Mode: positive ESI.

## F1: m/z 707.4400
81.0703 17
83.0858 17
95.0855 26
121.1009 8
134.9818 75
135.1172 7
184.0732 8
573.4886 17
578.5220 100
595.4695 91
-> Small ions: 135.1172 C10H15+, 121.1009 C9H13+, 95.0855 C7H11+, 83.0858 C6H11+, 81.0703 C6H9+. RT = 336 s

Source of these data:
Organism or sample type: Cucumis melo
Acquired on: Q Exactive
Study design: Melon seeds were treated with Bacillus subtilis NCIB 3610 wild type or mutants in extracellular matrix components, and metabolites of 5-day radicles were profiled. The study asks how matrix components change the metabolism of the plant root, compared with untreated seeds.
Preparation in this study: Radicles cut in three sections, extracted with 1 ml methanol, 2 h incubation, centrifuged. Q Exactive with Vanquish UHPLC, C18 Kinetex column, water/acetonitrile with 0.1% formic acid, positive mode data-dependent MS/MS.
Treatment: untreated seeds (control)
Time: 5 days after seed treatment
Material: radicle section (root)
Extract: methanol
Root section: mitad
Dataset: Roots metabolome analysis bacteria
Keywords: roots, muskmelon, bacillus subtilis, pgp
